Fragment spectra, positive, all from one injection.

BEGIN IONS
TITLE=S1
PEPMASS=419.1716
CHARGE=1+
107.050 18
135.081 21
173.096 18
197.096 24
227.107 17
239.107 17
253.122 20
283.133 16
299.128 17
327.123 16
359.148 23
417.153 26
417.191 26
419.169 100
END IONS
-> Likely formula C22H26O8 ([M+H]+, ion C22H27O8+). (p = 0.72). Retention time: 7.4 min.
Fragment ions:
- 107.050 C7H7O+
- 135.081 C9H11O+
- 173.096 C12H13O+
- 197.096 C14H13O+
- 227.107 C15H15O2+ (C7H12O6 lost)
- 239.107 C16H15O2+ (C6H12O6 lost)
- 253.122 C17H17O2+ (C5H10O6 lost)
- 283.133 C18H19O3+ (C4H8O5 lost)
- 299.128 C18H19O4+ (C4H8O4 lost)
- 327.123 C19H19O5+ (C3H8O3 lost)
- 359.148 C20H23O6+ (C2H4O2 lost)
- 419.169 C22H27O8+ precursor

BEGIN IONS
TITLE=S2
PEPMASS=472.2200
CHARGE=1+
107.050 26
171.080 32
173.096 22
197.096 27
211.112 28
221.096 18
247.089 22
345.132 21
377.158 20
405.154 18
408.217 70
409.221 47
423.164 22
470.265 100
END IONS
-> Tentative composition C22H34NO10+. A better scan would help confirm this. (p = 0.68). Retention time: 7.4 min.
Fragment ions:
- 107.050 C7H7O+
- 171.080 C12H11O+
- 173.096 C12H13O+
- 197.096 C14H13O+
- 211.112 C15H15O+
- 221.096 C16H13O+
- 345.132 C19H21O6+ (C3H13NO4 lost)
- 377.158 C20H25O7+ (C2H9NO3 lost)
- 405.154 C21H25O8+ (CH9NO2 lost)
- 423.164 C21H27O9+ (CH7NO lost)

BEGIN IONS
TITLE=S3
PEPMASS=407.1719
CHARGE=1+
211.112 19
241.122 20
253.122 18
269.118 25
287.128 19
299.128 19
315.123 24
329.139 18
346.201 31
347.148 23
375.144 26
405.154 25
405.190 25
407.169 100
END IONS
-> Likely formula C21H26O8 ([M+H]+, ion C21H27O8+). (p = 0.82). Retention time: 7.7 min.
Fragment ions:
- 211.112 C15H15O+ (C6H12O7 lost)
- 241.122 C16H17O2+ (C5H10O6 lost)
- 253.122 C17H17O2+ (C4H10O6 lost)
- 269.118 C17H17O3+ (C4H10O5 lost)
- 287.128 C17H19O4+ (C4H8O4 lost)
- 299.128 C18H19O4+ (C3H8O4 lost)
- 315.123 C18H19O5+ (C3H8O3 lost)
- 329.139 C19H21O5+ (C2H6O3 lost)
- 347.148 C19H23O6+ (C2H4O2 lost)
- 375.144 C20H23O7+ (CH4O lost)
- 407.169 C21H27O8+ precursor

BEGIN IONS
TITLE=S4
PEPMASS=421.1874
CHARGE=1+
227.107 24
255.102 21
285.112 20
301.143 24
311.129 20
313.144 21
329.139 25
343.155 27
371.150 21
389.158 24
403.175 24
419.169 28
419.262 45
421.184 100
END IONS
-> Tentative composition C22H29O8+. (p = 0.81). Retention time: 7.5 min.
Fragment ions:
- 227.107 C15H15O2+ (C7H14O6 lost)
- 255.102 C16H15O3+ (C6H14O5 lost)
- 285.112 C17H17O4+ (C5H12O4 lost)
- 301.143 C18H21O4+ (C4H8O4 lost)
- 311.129 C19H19O4+ (C3H10O4 lost)
- 313.144 C19H21O4+ (C3H8O4 lost)
- 329.139 C19H21O5+ (C3H8O3 lost)
- 343.155 C20H23O5+ (C2H6O3 lost)
- 371.150 C21H23O6+ (CH6O2 lost)
- 403.175 C22H27O7+ (H2O lost)
- 421.184 C22H29O8+ precursor

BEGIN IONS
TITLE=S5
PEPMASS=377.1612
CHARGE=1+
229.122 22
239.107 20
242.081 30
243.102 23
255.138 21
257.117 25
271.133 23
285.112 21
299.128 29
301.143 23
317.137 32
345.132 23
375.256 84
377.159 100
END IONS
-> Likely formula C20H24O7 ([M+H]+, ion C20H25O7+). (p = 0.91). Retention time: 7.5 min.
Fragment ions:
- 229.122 C15H17O2+ (C5H8O5 lost)
- 239.107 C16H15O2+ (C4H10O5 lost)
- 243.102 C15H15O3+ (C5H10O4 lost)
- 255.138 C17H19O2+ (C3H6O5 lost)
- 257.117 C16H17O3+ (C4H8O4 lost)
- 271.133 C17H19O3+ (C3H6O4 lost)
- 285.112 C17H17O4+ (C3H8O3 lost)
- 299.128 C18H19O4+ (C2H6O3 lost)
- 301.143 C18H21O4+ (C2H4O3 lost)
- 317.137 C18H21O5+ (C2H4O2 lost)
- 345.132 C19H21O6+ (CH4O lost)
- 377.159 C20H25O7+ precursor

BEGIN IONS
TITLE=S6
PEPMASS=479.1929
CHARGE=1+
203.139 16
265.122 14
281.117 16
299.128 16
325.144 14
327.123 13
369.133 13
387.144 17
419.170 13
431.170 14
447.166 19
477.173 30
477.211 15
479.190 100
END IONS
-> Tentative composition C24H31O10+. (p = 0.81). Retention time: 7.4 min.
Fragment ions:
- 265.122 C18H17O2+
- 281.117 C18H17O3+ (C6H14O7 lost)
- 299.128 C18H19O4+ (C6H12O6 lost)
- 325.144 C20H21O4+ (C4H10O6 lost)
- 327.123 C19H19O5+ (C5H12O5 lost)
- 369.133 C21H21O6+ (C3H10O4 lost)
- 387.144 C21H23O7+ (C3H8O3 lost)
- 419.170 C22H27O8+ (C2H4O2 lost)
- 431.170 C23H27O8+ (CH4O2 lost)
- 447.166 C23H27O9+ (CH4O lost)
- 479.190 C24H31O10+ precursor

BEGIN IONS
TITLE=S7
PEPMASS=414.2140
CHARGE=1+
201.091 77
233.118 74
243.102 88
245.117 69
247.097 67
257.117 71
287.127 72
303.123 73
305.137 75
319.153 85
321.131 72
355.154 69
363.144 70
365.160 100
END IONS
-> Tentative composition C20H32NO8+. A better scan would help confirm this. (p = 0.79). Retention time: 7.7 min.
Fragment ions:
- 201.091 C13H13O2+
- 233.118 C14H17O3+ (C6H15NO5 lost)
- 303.123 C17H19O5+ (C3H13NO3 lost)
- 365.160 C19H25O7+ (CH7NO lost)

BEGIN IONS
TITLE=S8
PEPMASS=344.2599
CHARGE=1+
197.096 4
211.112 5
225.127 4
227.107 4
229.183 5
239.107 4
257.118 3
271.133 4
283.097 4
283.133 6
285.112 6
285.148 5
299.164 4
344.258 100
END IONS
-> Tentative composition C22H34NO2+. Retention time: 7.5 min.

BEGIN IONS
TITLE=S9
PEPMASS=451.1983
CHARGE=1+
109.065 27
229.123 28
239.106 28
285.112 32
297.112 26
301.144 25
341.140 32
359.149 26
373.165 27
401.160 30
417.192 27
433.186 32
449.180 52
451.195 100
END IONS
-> Tentative composition C23H31O9+. (p = 0.82). Retention time: 7.5 min.
Fragment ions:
- 109.065 C7H9O+
- 229.123 C15H17O2+
- 285.112 C17H17O4+ (C6H14O5 lost)
- 301.144 C18H21O4+ (C5H10O5 lost)
- 341.140 C20H21O5+ (C3H10O4 lost)
- 359.149 C20H23O6+ (C3H8O3 lost)
- 373.165 C21H25O6+ (C2H6O3 lost)
- 401.160 C22H25O7+ (CH6O2 lost)
- 433.186 C23H29O8+ (H2O lost)
- 451.195 C23H31O9+ precursor

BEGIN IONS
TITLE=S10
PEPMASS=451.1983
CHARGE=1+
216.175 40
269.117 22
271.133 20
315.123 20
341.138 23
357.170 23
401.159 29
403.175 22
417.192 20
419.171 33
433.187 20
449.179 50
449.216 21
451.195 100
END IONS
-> Tentative composition C23H31O9+. (p = 0.80). Retention time: 7.8 min.
Fragment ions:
- 269.117 C17H17O3+ (C6H14O6 lost)
- 271.133 C17H19O3+ (C6H12O6 lost)
- 315.123 C18H19O5+ (C5H12O4 lost)
- 341.138 C20H21O5+ (C3H10O4 lost)
- 357.170 C21H25O5+ (C2H6O4 lost)
- 401.159 C22H25O7+ (CH6O2 lost)
- 403.175 C22H27O7+ (CH4O2 lost)
- 419.171 C22H27O8+ (CH4O lost)
- 433.187 C23H29O8+ (H2O lost)
- 451.195 C23H31O9+ precursor

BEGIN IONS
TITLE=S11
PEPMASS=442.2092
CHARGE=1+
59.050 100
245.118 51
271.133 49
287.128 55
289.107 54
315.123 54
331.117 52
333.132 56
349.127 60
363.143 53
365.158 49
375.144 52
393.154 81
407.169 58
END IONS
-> Tentative composition C21H32NO9+. (p = 0.57). Retention time: 7.4 min.
Fragment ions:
- 59.050 C3H7O+
- 245.118 C15H17O3+ (C6H15NO6 lost)
- 315.123 C18H19O5+ (C3H13NO4 lost)
- 331.117 C18H19O6+ (C3H13NO3 lost)
- 333.132 C18H21O6+ (C3H11NO3 lost)
- 349.127 C18H21O7+ (C3H11NO2 lost)
- 363.143 C19H23O7+ (C2H9NO2 lost)
- 375.144 C20H23O7+ (CH9NO2 lost)
- 393.154 C20H25O8+ (CH7NO lost)
- 407.169 C21H27O8+ (H2O + NH3 lost)

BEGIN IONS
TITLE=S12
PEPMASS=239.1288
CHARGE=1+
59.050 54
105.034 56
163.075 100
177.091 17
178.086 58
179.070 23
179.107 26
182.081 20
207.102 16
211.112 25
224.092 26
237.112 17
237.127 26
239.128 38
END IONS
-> Tentative composition C13H19O4+. (p = 0.80). Retention time: 7.6 min.
Fragment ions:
- 59.050 C3H7O+ (C10H12O3 lost)
- 105.034 C7H5O+ (C6H14O3 lost)
- 163.075 C10H11O2+ (C3H8O2 lost)
- 177.091 C11H13O2+ (C2H6O2 lost)
- 179.070 C10H11O3+ (C3H8O lost)
- 179.107 C11H15O2+ (C2H4O2 lost)
- 207.102 C12H15O3+ (CH4O lost)
- 239.128 C13H19O4+ precursor

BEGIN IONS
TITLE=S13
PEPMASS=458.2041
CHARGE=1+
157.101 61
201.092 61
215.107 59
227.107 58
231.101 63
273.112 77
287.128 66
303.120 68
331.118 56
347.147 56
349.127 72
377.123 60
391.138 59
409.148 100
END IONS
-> Tentative composition C21H32NO10+. (p = 0.54). Retention time: 7.6 min.
Fragment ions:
- 157.101 C12H13+
- 201.092 C13H13O2+
- 215.107 C14H15O2+
- 227.107 C15H15O2+
- 231.101 C14H15O3+
- 331.118 C18H19O6+ (C3H13NO4 lost)
- 377.123 C19H21O8+ (C2H11NO2 lost)
- 391.138 C20H23O8+ (CH9NO2 lost)
- 409.148 C20H25O9+ (CH7NO lost)

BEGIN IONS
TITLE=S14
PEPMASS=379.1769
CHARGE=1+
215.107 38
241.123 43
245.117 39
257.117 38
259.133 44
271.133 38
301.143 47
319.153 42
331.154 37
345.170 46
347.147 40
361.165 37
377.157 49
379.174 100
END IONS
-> Likely formula C20H26O7 ([M+H]+, ion C20H27O7+). (p = 0.96). Retention time: 7.7 min.
Fragment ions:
- 215.107 C14H15O2+ (C6H12O5 lost)
- 241.123 C16H17O2+ (C4H10O5 lost)
- 245.117 C15H17O3+ (C5H10O4 lost)
- 257.117 C16H17O3+ (C4H10O4 lost)
- 259.133 C16H19O3+ (C4H8O4 lost)
- 271.133 C17H19O3+ (C3H8O4 lost)
- 301.143 C18H21O4+ (C2H6O3 lost)
- 331.154 C19H23O5+ (CH4O2 lost)
- 361.165 C20H25O6+ (H2O lost)
- 379.174 C20H27O7+ precursor

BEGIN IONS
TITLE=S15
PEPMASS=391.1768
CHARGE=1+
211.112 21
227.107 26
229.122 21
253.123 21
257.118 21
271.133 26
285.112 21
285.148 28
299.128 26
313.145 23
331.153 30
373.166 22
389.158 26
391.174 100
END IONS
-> Likely formula C21H26O7 ([M+H]+, ion C21H27O7+). (p = 0.92). Retention time: 7.5 min.
Fragment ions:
- 211.112 C15H15O+ (C6H12O6 lost)
- 227.107 C15H15O2+ (C6H12O5 lost)
- 229.122 C15H17O2+ (C6H10O5 lost)
- 253.123 C17H17O2+ (C4H10O5 lost)
- 257.118 C16H17O3+ (C5H10O4 lost)
- 271.133 C17H19O3+ (C4H8O4 lost)
- 285.112 C17H17O4+ (C4H10O3 lost)
- 285.148 C18H21O3+ (C3H6O4 lost)
- 299.128 C18H19O4+ (C3H8O3 lost)
- 313.145 C19H21O4+ (C2H6O3 lost)
- 373.166 C21H25O6+ (H2O lost)
- 391.174 C21H27O7+ precursor

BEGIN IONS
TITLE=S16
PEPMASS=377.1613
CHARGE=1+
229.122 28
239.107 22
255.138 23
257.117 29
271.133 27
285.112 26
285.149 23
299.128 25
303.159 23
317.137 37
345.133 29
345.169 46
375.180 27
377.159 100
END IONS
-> Likely formula C20H24O7 ([M+H]+, ion C20H25O7+). (p = 0.85). Retention time: 7.8 min.
Fragment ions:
- 229.122 C15H17O2+ (C5H8O5 lost)
- 239.107 C16H15O2+ (C4H10O5 lost)
- 255.138 C17H19O2+ (C3H6O5 lost)
- 257.117 C16H17O3+ (C4H8O4 lost)
- 271.133 C17H19O3+ (C3H6O4 lost)
- 285.112 C17H17O4+ (C3H8O3 lost)
- 285.149 C18H21O3+ (C2H4O4 lost)
- 299.128 C18H19O4+ (C2H6O3 lost)
- 303.159 C18H23O4+ (C2H2O3 lost)
- 317.137 C18H21O5+ (C2H4O2 lost)
- 345.133 C19H21O6+ (CH4O lost)
- 377.159 C20H25O7+ precursor

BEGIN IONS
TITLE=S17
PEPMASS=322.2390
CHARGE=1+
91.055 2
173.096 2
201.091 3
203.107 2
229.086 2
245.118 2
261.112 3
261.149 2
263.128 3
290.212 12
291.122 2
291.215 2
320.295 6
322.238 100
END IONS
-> Tentative composition C19H32NO3+. Retention time: 7.7 min.

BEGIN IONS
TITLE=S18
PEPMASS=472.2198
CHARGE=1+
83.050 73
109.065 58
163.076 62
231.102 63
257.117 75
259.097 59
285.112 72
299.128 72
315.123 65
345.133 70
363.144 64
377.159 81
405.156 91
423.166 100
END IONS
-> Tentative composition C22H34NO10+. This spectrum alone may not be enough to confirm it. (p = 0.60). Retention time: 7.6 min.
Fragment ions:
- 83.050 C5H7O+
- 109.065 C7H9O+
- 163.076 C10H11O2+
- 231.102 C14H15O3+
- 257.117 C16H17O3+
- 259.097 C15H15O4+
- 345.133 C19H21O6+ (C3H13NO4 lost)
- 363.144 C19H23O7+ (C3H11NO3 lost)
- 377.159 C20H25O7+ (C2H9NO3 lost)
- 405.156 C21H25O8+ (CH9NO2 lost)
- 423.166 C21H27O9+ (CH7NO lost)

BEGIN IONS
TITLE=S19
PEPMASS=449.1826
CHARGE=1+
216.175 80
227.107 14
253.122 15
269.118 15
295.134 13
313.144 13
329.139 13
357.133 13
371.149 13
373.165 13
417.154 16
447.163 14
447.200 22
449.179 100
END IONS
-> Tentative composition C23H29O9+. (p = 0.82). Retention time: 7.8 min.
Fragment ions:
- 227.107 C15H15O2+
- 253.122 C17H17O2+ (C6H12O7 lost)
- 269.118 C17H17O3+ (C6H12O6 lost)
- 295.134 C19H19O3+ (C4H10O6 lost)
- 313.144 C19H21O4+ (C4H8O5 lost)
- 329.139 C19H21O5+ (C4H8O4 lost)
- 357.133 C20H21O6+ (C3H8O3 lost)
- 371.149 C21H23O6+ (C2H6O3 lost)
- 373.165 C21H25O6+ (C2H4O3 lost)
- 417.154 C22H25O8+ (CH4O lost)
- 449.179 C23H29O9+ precursor

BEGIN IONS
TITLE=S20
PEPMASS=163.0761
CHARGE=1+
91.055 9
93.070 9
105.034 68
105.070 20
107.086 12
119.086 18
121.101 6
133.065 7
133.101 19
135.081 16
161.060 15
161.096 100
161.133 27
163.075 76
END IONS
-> Likely formula C10H10O2 ([M+H]+, ion C10H11O2+). Retention time: 7.7 min.

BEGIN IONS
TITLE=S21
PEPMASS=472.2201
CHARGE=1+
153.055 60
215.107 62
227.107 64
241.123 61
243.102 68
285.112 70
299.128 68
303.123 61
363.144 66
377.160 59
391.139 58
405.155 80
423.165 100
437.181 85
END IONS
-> Tentative composition C22H34NO10+. This spectrum alone may not be enough to confirm it. (p = 0.58). Retention time: 7.5 min.
Fragment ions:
- 153.055 C8H9O3+
- 215.107 C14H15O2+
- 227.107 C15H15O2+
- 241.123 C16H17O2+
- 243.102 C15H15O3+
- 363.144 C19H23O7+ (C3H11NO3 lost)
- 377.160 C20H25O7+ (C2H9NO3 lost)
- 391.139 C20H23O8+ (C2H11NO2 lost)
- 405.155 C21H25O8+ (CH9NO2 lost)
- 423.165 C21H27O9+ (CH7NO lost)
- 437.181 C22H29O9+ (H2O + NH3 lost)

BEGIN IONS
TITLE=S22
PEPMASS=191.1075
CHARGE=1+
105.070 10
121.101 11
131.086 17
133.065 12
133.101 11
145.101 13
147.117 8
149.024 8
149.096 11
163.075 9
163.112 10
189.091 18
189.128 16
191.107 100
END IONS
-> The ion is C12H15O2+. (p = 1.00). Retention time: 7.5 min.
Fragment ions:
- 105.070 C8H9+ (C4H6O2 lost)
- 121.101 C9H13+ (C3H2O2 lost)
- 131.086 C10H11+ (C2H4O2 lost)
- 133.065 C9H9O+ (C3H6O lost)
- 133.101 C10H13+ (C2H2O2 lost)
- 145.101 C11H13+ (CH2O2 lost)
- 147.117 C11H15+ (CO2 lost)
- 149.096 C10H13O+ (C2H2O lost)
- 163.075 C10H11O2+ (C2H4 lost)
- 163.112 C11H15O+ (CO lost)
- 191.107 C12H15O2+ precursor

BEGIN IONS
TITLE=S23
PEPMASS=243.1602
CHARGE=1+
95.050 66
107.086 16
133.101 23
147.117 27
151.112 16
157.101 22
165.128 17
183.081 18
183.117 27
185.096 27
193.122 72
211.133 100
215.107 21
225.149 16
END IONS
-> Likely formula C13H22O4 ([M+H]+, ion C13H23O4+). (p = 0.89). Retention time: 7.5 min.
Fragment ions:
- 95.050 C6H7O+ (C7H16O3 lost)
- 107.086 C8H11+ (C5H12O4 lost)
- 133.101 C10H13+ (C3H10O4 lost)
- 147.117 C11H15+ (C2H8O4 lost)
- 151.112 C10H15O+ (C3H8O3 lost)
- 157.101 C12H13+ (CH10O4 lost)
- 165.128 C11H17O+ (C2H6O3 lost)
- 193.122 C12H17O2+ (CH6O2 lost)
- 211.133 C12H19O3+ (CH4O lost)
- 225.149 C13H21O3+ (H2O lost)

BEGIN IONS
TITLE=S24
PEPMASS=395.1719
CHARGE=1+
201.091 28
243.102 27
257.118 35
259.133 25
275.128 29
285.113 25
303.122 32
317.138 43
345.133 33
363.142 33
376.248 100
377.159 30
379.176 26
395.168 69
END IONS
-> Likely formula C20H26O8 ([M+H]+, ion C20H27O8+). (p = 0.96). Retention time: 7.5 min.
Fragment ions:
- 201.091 C13H13O2+ (C7H14O6 lost)
- 243.102 C15H15O3+ (C5H12O5 lost)
- 257.118 C16H17O3+ (C4H10O5 lost)
- 259.133 C16H19O3+ (C4H8O5 lost)
- 275.128 C16H19O4+ (C4H8O4 lost)
- 285.113 C17H17O4+ (C3H10O4 lost)
- 303.122 C17H19O5+ (C3H8O3 lost)
- 317.138 C18H21O5+ (C2H6O3 lost)
- 345.133 C19H21O6+ (CH6O2 lost)
- 377.159 C20H25O7+ (H2O lost)
- 395.168 C20H27O8+ precursor

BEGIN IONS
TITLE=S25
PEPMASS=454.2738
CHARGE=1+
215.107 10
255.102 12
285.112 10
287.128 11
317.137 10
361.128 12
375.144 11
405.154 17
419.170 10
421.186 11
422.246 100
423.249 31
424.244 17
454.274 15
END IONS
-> Precursor loses CH4O to 422.246. Retention time: 7.6 min.

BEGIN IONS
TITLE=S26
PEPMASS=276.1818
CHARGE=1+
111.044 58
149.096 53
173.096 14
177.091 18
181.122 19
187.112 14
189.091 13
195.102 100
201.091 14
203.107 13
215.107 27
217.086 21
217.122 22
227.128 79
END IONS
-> Tentatively dimethyl 6-oxoundecanedioate, COC(=O)CCCCC(=O)CCCCC(=O)OC or a related isomer (C13H22O5, [M+NH4]+). (p = 0.50). Retention time: 7.6 min.
Fragment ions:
- 111.044 C6H7O2+ (C7H19NO3 lost)
- 149.096 C10H13O+ (C3H13NO4 lost)
- 173.096 C12H13O+ (CH13NO4 lost)
- 177.091 C11H13O2+ (C2H13NO3 lost)
- 181.122 C11H17O2+ (C2H9NO3 lost)
- 187.112 C13H15O+ (H11NO4 lost)
- 195.102 C11H15O3+ (C2H11NO2 lost)
- 227.128 C12H19O4+ (CH7NO lost)
Candidates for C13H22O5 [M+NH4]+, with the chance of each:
- dimethyl 6-oxoundecanedioate, COC(=O)CCCCC(=O)CCCCC(=O)OC (0.20)
- other (0.80)

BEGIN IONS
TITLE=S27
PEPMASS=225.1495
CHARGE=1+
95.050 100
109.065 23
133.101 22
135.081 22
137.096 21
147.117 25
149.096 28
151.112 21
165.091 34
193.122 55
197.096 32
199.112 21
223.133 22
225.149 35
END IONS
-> Likely formula C13H20O3 ([M+H]+, ion C13H21O3+). (p = 0.75). Retention time: 7.5 min.
Fragment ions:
- 95.050 C6H7O+ (C7H14O2 lost)
- 109.065 C7H9O+ (C6H12O2 lost)
- 133.101 C10H13+ (C3H8O3 lost)
- 135.081 C9H11O+ (C4H10O2 lost)
- 137.096 C9H13O+ (C4H8O2 lost)
- 147.117 C11H15+ (C2H6O3 lost)
- 149.096 C10H13O+ (C3H8O2 lost)
- 151.112 C10H15O+ (C3H6O2 lost)
- 165.091 C10H13O2+ (C3H8O lost)
- 193.122 C12H17O2+ (CH4O lost)
- 225.149 C13H21O3+ precursor

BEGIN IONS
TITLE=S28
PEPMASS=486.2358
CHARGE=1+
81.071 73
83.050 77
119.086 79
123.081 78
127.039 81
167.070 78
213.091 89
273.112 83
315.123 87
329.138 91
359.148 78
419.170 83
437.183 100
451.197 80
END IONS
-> Tentative composition C23H36NO10+. (p = 0.57). Retention time: 7.7 min.
Fragment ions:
- 81.071 C6H9+
- 83.050 C5H7O+
- 119.086 C9H11+
- 123.081 C8H11O+
- 127.039 C6H7O3+
- 167.070 C9H11O3+
- 213.091 C14H13O2+
- 359.148 C20H23O6+ (C3H13NO4 lost)
- 419.170 C22H27O8+ (CH9NO2 lost)
- 437.183 C22H29O9+ (CH7NO lost)
- 451.197 C23H31O9+ (H2O + NH3 lost)

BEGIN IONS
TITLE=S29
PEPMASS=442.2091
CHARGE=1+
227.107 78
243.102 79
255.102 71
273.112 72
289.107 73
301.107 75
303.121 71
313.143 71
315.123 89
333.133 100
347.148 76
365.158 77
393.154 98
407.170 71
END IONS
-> Tentative composition C21H32NO9+. A better scan would help confirm this. (p = 0.76). Retention time: 7.8 min.
Fragment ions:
- 227.107 C15H15O2+
- 243.102 C15H15O3+ (C6H17NO6 lost)
- 313.143 C19H21O4+ (C2H11NO5 lost)
- 315.123 C18H19O5+ (C3H13NO4 lost)
- 333.133 C18H21O6+ (C3H11NO3 lost)
- 365.158 C19H25O7+ (C2H7NO2 lost)
- 393.154 C20H25O8+ (CH7NO lost)
- 407.170 C21H27O8+ (H2O + NH3 lost)

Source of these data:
Listed for the study as a whole: Synechococcus, environmental samples
Mass spectrometer: Q Exactive HF-X
Preparation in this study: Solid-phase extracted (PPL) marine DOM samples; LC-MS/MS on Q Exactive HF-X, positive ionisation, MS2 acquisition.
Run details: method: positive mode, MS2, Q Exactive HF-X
Study: DOM Interlab-LCMS 2021 - lab 18
Repository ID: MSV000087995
